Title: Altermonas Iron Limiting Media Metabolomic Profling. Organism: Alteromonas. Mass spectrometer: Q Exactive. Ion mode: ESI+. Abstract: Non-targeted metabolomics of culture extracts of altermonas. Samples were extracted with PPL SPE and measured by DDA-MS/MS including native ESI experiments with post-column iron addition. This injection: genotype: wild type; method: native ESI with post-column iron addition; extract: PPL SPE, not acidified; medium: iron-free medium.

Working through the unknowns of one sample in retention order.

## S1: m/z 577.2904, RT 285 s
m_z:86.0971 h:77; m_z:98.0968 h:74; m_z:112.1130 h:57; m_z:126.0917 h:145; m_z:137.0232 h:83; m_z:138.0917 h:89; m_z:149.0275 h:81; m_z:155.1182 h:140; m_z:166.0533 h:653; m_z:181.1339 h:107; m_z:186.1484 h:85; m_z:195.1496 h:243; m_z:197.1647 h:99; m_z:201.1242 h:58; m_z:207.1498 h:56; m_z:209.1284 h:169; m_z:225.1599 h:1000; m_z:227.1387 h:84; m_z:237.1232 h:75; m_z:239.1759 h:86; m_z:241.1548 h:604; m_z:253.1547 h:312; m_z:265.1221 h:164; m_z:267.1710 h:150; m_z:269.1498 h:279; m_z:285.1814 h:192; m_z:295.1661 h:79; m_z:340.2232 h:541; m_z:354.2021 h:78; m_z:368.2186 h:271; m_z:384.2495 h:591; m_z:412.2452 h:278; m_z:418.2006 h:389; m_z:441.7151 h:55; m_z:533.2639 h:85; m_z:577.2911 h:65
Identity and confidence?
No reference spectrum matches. No confident formula. By mass alone: 155.1182 C8H15N2O+, 138.0917 C8H12NO+, 126.0917 C7H12NO+, 98.0968 C6H12N+, 86.0971 C5H12N+.

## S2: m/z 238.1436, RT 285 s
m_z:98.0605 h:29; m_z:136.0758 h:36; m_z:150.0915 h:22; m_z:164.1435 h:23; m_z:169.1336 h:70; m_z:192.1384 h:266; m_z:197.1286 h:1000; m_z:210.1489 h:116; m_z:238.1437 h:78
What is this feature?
The ion is C13H20NO3+. Another ion of the same compound would help confirm this. Some main peaks are unassigned, so the spectrum may be mixed.

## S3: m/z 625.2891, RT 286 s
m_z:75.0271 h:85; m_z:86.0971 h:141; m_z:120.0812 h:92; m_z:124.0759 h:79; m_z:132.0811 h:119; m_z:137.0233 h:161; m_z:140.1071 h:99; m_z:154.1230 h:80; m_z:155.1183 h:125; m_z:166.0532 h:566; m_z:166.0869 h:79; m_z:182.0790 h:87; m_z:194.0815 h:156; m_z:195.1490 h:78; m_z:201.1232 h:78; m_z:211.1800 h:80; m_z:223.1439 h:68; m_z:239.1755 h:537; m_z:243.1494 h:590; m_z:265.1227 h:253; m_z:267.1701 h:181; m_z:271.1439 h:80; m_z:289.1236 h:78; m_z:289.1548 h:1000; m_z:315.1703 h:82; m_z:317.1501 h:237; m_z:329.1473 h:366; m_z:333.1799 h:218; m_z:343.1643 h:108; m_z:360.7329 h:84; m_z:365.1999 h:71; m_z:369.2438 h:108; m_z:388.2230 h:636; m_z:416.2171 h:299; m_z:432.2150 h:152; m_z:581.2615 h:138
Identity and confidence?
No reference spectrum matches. No confident formula. By mass alone: 166.0869 C9H12NO2+, 155.1183 C8H15N2O+, 154.1230 C9H16NO+, 140.1071 C8H14NO+, 132.0811 C9H10N+, 124.0759 C7H10NO+, 120.0812 C8H10N+, 86.0971 C5H12N+.

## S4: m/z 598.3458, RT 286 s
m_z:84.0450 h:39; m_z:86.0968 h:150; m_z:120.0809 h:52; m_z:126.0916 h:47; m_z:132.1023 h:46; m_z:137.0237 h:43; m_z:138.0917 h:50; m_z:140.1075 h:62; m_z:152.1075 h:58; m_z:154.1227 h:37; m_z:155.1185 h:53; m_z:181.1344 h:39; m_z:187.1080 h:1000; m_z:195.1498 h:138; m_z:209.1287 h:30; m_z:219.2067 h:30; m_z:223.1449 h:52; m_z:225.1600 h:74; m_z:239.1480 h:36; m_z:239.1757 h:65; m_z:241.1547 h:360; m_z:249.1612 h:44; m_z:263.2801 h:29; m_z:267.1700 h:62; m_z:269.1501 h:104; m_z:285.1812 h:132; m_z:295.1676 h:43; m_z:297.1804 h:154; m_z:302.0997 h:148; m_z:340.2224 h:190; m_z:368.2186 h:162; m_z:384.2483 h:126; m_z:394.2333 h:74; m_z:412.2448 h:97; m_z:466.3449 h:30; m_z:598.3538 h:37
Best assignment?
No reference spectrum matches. Ranked ion formulas (unconfirmed): C28H48N5O9+, score 0.19. By mass alone: 155.1185 C8H15N2O+, 152.1075 C9H14NO+, 140.1075 C8H14NO+, 120.0809 C8H10N+, 86.0968 C5H12N+.

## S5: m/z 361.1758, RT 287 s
m_z:84.0451 h:155 ion:C4H6NO+; m_z:86.0971 h:104 ion:C5H12N+; m_z:91.0547 h:36; m_z:103.0550 h:28; m_z:114.0552 h:67 ion:C5H8NO2+; m_z:120.0811 h:607 ion:C8H10N+; m_z:124.1122 h:42 ion:C8H14N+; m_z:128.1071 h:95 ion:C7H14NO+; m_z:132.1020 h:39; m_z:137.0235 h:31; m_z:140.1068 h:50 ion:C8H14NO+; m_z:146.0603 h:61 ion:C9H8NO+; m_z:150.0913 h:23; m_z:152.1070 h:224 ion:C9H14NO+; m_z:166.0865 h:232 ion:C9H12NO2+; m_z:168.1020 h:137 ion:C9H14NO2+; m_z:170.1178 h:1000 ion:C9H16NO2+; m_z:180.1026 h:25; m_z:184.0758 h:29; m_z:186.0913 h:39; m_z:192.0657 h:31; m_z:202.0865 h:180 ion:C12H12NO2+; m_z:202.1049 h:23; m_z:216.1020 h:39; m_z:230.0813 h:30; m_z:231.1135 h:41 ion:C13H15N2O2+; m_z:248.0908 h:30; m_z:259.1086 h:28; m_z:270.1494 h:71 ion:C17H20NO2+ (loss of C2H5NO3); m_z:272.1645 h:26; m_z:297.1595 h:112 ion:C18H21N2O2+ (loss of CH2O2 + H2O); m_z:315.1712 h:249 ion:C18H23N2O3+ (loss of CH2O2); m_z:319.1654 h:62 ion:C17H23N2O4+ (loss of C2H2O); m_z:320.1663 h:487; m_z:343.1659 h:57 ion:C19H23N2O4+ (loss of H2O); m_z:361.1742 h:136 ion:precursor
Annotation?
Ion C19H25N2O5+, likely [M+H]+ of C19H24N2O5; structure open. Likely class: Carboxylic acids and derivatives.

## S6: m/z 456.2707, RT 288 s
m_z:80.0501 h:156 ion:C5H6N+; m_z:86.0970 h:207 ion:C5H12N+; m_z:108.0449 h:69 ion:C6H6NO+; m_z:120.0807 h:62 ion:C8H10N+; m_z:121.0290 h:64 ion:C7H5O2+; m_z:134.0966 h:101 ion:C9H12N+; m_z:136.1122 h:113 ion:C9H14N+; m_z:137.0235 h:69 ion:C7H5O3+; m_z:138.0911 h:68 ion:C8H12NO+; m_z:162.0914 h:69 ion:C10H12NO+; m_z:164.1072 h:711 ion:C10H14NO+; m_z:165.1026 h:140 ion:C9H13N2O+; m_z:181.1332 h:59 ion:C10H17N2O+; m_z:182.1180 h:81 ion:C10H16NO2+; m_z:193.0978 h:79 ion:C10H13N2O2+; m_z:212.0920 h:81 ion:C10H14NO4+; m_z:227.1178 h:121 ion:C14H15N2O+; m_z:228.1218 h:168; m_z:229.1548 h:96 ion:C11H21N2O3+; m_z:233.1653 h:68 ion:C14H21N2O+; m_z:247.1802 h:68 ion:C15H23N2O+; m_z:255.1133 h:147; m_z:256.1162 h:197; m_z:261.1600 h:89 ion:C15H21N2O2+; m_z:279.1701 h:166 ion:C15H23N2O3+; m_z:283.1071 h:56; m_z:284.1109 h:100; m_z:293.1860 h:124 ion:C16H25N2O3+; m_z:307.1654 h:89 ion:C16H23N2O4+; m_z:325.1763 h:294 ion:C16H25N2O5+; m_z:339.1918 h:152 ion:C17H27N2O5+; m_z:343.1009 h:122; m_z:346.2496 h:64 ion:C20H32N3O2+; m_z:392.2551 h:303 ion:C21H34N3O4+ (loss of CH2O2 + H2O); m_z:438.2603 h:1000 ion:C22H36N3O6+ (loss of H2O); m_z:456.2775 h:81
Annotation?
Tentative composition C22H38N3O7+. This scan alone may not settle the call.

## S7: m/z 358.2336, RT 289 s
m_z:86.0971 h:124 ion:C5H12N+; m_z:98.0969 h:32; m_z:100.0396 h:38; m_z:112.0760 h:50 ion:C6H10NO+; m_z:120.0811 h:51 ion:C8H10N+; m_z:126.0917 h:61 ion:C7H12NO+; m_z:138.0915 h:59 ion:C8H12NO+; m_z:144.1020 h:55 ion:C7H14NO2+; m_z:154.0864 h:180 ion:C8H12NO2+; m_z:154.1228 h:109 ion:C9H16NO+; m_z:155.1182 h:67 ion:C8H15N2O+; m_z:168.1021 h:161 ion:C9H14NO2+; m_z:169.1336 h:34; m_z:181.1336 h:31; m_z:182.0816 h:45 ion:C9H12NO3+; m_z:182.1180 h:130 ion:C10H16NO2+; m_z:196.0972 h:34; m_z:196.1334 h:41 ion:C11H18NO2+; m_z:197.1655 h:43 ion:C11H21N2O+; m_z:199.1448 h:62 ion:C10H19N2O2+; m_z:213.1598 h:50 ion:C11H21N2O2+; m_z:215.1181 h:289; m_z:225.1599 h:234 ion:C12H21N2O2+; m_z:227.1400 h:45 ion:C11H19N2O3+; m_z:252.7781 h:37; m_z:253.1554 h:38; m_z:267.1706 h:81 ion:C14H23N2O3+ (loss of C3H9NO2); m_z:270.7892 h:501; m_z:271.1654 h:1000 ion:C13H23N2O4+ (loss of C4H9NO); m_z:288.7995 h:75; m_z:293.8054 h:341; m_z:299.1598 h:38; m_z:311.8163 h:35; m_z:313.1757 h:109 ion:C15H25N2O5+ (loss of C2H7N); m_z:313.2128 h:49 ion:C16H29N2O4+ (loss of CH3NO); m_z:358.2332 h:126 ion:precursor
Best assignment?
Tentative composition C17H32N3O5+.

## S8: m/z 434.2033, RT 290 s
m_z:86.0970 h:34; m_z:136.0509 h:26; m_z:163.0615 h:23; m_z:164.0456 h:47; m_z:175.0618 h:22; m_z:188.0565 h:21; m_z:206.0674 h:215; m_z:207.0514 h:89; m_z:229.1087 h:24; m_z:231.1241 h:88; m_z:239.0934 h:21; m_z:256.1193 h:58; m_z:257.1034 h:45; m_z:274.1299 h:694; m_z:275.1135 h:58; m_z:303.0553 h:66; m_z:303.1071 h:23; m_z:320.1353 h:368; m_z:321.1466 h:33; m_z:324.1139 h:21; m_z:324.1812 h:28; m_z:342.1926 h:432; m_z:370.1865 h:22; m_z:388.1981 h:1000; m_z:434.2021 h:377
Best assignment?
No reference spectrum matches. No confident formula. Neutral losses: CH2O2 to 388.1981.

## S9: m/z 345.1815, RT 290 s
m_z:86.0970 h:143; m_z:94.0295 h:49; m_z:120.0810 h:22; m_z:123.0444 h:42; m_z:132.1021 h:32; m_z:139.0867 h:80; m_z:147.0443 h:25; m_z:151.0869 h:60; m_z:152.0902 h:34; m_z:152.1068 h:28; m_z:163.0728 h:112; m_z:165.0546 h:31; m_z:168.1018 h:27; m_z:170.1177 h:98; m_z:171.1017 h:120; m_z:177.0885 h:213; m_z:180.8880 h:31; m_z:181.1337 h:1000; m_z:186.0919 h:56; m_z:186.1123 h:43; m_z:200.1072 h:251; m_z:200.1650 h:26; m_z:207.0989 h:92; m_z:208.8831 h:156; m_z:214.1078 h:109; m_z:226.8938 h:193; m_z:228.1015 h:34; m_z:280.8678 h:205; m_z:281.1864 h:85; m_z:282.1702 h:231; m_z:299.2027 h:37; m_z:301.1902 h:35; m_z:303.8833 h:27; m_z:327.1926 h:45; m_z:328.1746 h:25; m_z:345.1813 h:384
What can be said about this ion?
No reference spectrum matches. Ranked ion formulas (unconfirmed): C19H25N2O4+, score 0.19. By mass alone: 171.1017 C9H15O3+, 170.1177 C9H16NO2+, 151.0869 C8H11N2O+, 139.0867 C7H11N2O+, 86.0970 C5H12N+.

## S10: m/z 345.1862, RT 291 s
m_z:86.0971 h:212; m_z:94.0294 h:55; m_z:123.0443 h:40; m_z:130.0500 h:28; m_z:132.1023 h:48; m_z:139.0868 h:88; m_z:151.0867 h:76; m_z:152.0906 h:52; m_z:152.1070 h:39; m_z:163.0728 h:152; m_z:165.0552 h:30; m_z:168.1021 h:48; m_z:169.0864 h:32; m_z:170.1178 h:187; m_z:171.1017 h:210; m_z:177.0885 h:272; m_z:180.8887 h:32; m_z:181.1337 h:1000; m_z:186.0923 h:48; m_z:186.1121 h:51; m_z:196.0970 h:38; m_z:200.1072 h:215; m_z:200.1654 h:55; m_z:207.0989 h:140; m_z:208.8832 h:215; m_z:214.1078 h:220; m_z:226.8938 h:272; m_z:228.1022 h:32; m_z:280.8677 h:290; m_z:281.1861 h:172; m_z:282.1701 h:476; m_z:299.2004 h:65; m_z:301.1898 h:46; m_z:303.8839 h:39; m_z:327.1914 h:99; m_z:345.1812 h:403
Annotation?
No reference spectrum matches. No confident formula. By mass alone: 171.1017 C9H15O3+, 170.1178 C9H16NO2+, 151.0867 C8H11N2O+, 139.0868 C7H11N2O+, 94.0294 C5H4NO+, 86.0971 C5H12N+. Often a marker: 86.0971 (leucine or isoleucine immonium); isomers are possible.

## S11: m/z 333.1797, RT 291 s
m_z:84.0814 h:110 ion:C5H10N+; m_z:86.0971 h:275 ion:C5H12N+; m_z:91.0548 h:115 ion:C7H7+; m_z:105.0340 h:109 ion:C7H5O+; m_z:120.0811 h:146 ion:C8H10N+; m_z:121.9666 h:349; m_z:131.0859 h:135 ion:C10H11+; m_z:132.1020 h:66 ion:C6H14NO2+; m_z:140.1072 h:497 ion:C8H14NO+; m_z:144.0440 h:165 ion:C9H6NO+; m_z:145.0477 h:177; m_z:159.0810 h:92 ion:C11H11O+; m_z:163.0724 h:92 ion:C5H11N2O4+; m_z:166.0867 h:90 ion:C9H12NO2+; m_z:166.9637 h:56; m_z:168.1024 h:271 ion:C9H14NO2+; m_z:174.0915 h:249 ion:C11H12NO+; m_z:187.0755 h:466 ion:C12H11O2+; m_z:188.1077 h:199 ion:C12H14NO+; m_z:196.8591 h:55; m_z:202.0874 h:93 ion:C12H12NO2+; m_z:206.8883 h:196; m_z:216.1022 h:166 ion:C13H14NO2+; m_z:220.0955 h:119; m_z:224.8983 h:285; m_z:234.1105 h:345; m_z:234.1482 h:72; m_z:268.8431 h:546; m_z:273.1714 h:153; m_z:286.8542 h:67; m_z:287.1494 h:256; m_z:287.1776 h:69; m_z:291.8606 h:282; m_z:292.1518 h:304; m_z:315.1704 h:64 ion:C18H23N2O3+ (loss of H2O); m_z:333.1803 h:1000 ion:precursor
What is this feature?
Tentative composition C18H25N2O4+. This scan alone may not settle the call.

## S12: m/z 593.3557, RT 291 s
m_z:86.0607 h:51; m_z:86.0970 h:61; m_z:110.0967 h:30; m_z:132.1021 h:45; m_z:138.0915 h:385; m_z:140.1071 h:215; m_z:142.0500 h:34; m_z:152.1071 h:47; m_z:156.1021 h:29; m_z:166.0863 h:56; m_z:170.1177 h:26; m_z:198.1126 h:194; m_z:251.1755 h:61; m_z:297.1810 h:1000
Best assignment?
Possibly a dimer of the ion at 297.1810. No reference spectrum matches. Ranked ion formulas (unconfirmed): C30H49N4O8+, score 0.38. By mass alone: 140.1071 C8H14NO+, 138.0915 C8H12NO+, 86.0970 C5H12N+, 86.0607 C4H8NO+.

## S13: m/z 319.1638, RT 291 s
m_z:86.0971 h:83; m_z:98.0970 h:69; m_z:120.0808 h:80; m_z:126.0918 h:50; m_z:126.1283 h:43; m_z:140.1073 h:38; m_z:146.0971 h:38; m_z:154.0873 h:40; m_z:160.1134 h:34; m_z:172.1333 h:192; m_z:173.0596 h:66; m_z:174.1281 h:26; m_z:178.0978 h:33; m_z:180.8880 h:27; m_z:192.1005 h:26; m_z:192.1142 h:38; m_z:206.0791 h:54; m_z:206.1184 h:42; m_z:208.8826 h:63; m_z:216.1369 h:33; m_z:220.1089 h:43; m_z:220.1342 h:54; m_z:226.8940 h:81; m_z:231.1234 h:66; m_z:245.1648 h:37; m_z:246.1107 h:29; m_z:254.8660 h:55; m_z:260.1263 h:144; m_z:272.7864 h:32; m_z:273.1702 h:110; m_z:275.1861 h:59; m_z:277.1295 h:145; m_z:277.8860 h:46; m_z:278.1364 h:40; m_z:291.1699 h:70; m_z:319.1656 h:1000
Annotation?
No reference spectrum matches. No confident formula. Neutral losses: CO to 291.1699. By mass alone: 174.1281 C12H16N+, 172.1333 C9H18NO2+, 146.0971 C10H12N+, 140.1073 C8H14NO+, 126.1283 C8H16N+, 126.0918 C7H12NO+, 120.0808 C8H10N+, 98.0970 C6H12N+, 86.0971 C5H12N+. Often a marker: 120.0808 (phenylalanine immonium), 86.0971 (leucine or isoleucine immonium); isomers are possible.

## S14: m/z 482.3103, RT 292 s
m_z:76.0400 h:114 ion:C2H6NO2+; m_z:84.0451 h:83 ion:C4H6NO+; m_z:86.0971 h:765 ion:C5H12N+; m_z:132.1020 h:55 ion:C6H14NO2+; m_z:137.0234 h:62 ion:C7H5O3+; m_z:158.0814 h:120 ion:C7H12NO3+; m_z:159.1167 h:54 ion:C12H15+; m_z:164.0702 h:82 ion:C9H10NO2+; m_z:168.0659 h:97 ion:C8H10NO3+; m_z:180.1385 h:90 ion:C11H18NO+; m_z:182.0816 h:66 ion:C9H12NO3+; m_z:183.1172 h:55 ion:C14H15+; m_z:199.1487 h:84 ion:C15H19+; m_z:208.1335 h:93 ion:C12H18NO2+; m_z:209.1323 h:153 ion:C16H17+; m_z:210.0763 h:192 ion:C10H12NO4+; m_z:211.1487 h:76 ion:C16H19+; m_z:225.1638 h:66 ion:C17H21+; m_z:227.1428 h:170 ion:C16H19O+; m_z:235.1479 h:136 ion:C18H19+; m_z:238.0708 h:312 ion:C11H12NO5+; m_z:245.1863 h:371; m_z:253.1591 h:196 ion:C18H21O+; m_z:253.1948 h:153 ion:C19H25+; m_z:254.1383 h:56 ion:C13H20NO4+; m_z:255.2107 h:222 ion:C19H27+; m_z:261.1631 h:77 ion:C20H21+; m_z:293.1900 h:56; m_z:317.2270 h:315 ion:C24H29+; m_z:335.2371 h:1000 ion:C24H31O+; m_z:339.2278 h:207; m_z:353.2468 h:120 ion:C24H33O2+; m_z:367.2235 h:214; m_z:410.2692 h:445 ion:C26H36NO3+ (loss of H8O4); m_z:428.2791 h:320 ion:C26H38NO4+ (loss of 3 H2O); m_z:446.2897 h:107 ion:C26H40NO5+ (loss of 2 H2O)
Best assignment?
Ion C26H44NO7+, likely [M+H]+ of C26H43NO7; structure open. Likely class: Steroids and steroid derivatives.

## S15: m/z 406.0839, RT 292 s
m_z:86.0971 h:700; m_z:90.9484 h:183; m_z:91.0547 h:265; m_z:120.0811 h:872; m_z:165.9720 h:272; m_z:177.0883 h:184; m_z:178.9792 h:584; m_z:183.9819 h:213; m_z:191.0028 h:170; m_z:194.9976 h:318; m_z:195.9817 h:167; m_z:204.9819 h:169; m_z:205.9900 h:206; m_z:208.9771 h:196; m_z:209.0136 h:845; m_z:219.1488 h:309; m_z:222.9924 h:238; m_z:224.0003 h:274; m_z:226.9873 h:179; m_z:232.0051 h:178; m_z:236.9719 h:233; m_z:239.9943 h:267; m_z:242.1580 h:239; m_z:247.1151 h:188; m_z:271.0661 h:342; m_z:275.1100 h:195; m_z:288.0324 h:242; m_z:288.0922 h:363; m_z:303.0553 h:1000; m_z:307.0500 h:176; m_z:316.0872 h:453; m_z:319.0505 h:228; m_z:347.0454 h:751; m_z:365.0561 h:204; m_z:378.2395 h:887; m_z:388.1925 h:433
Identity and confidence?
Likely iron adduct ion: FeC17H22N2O6+.
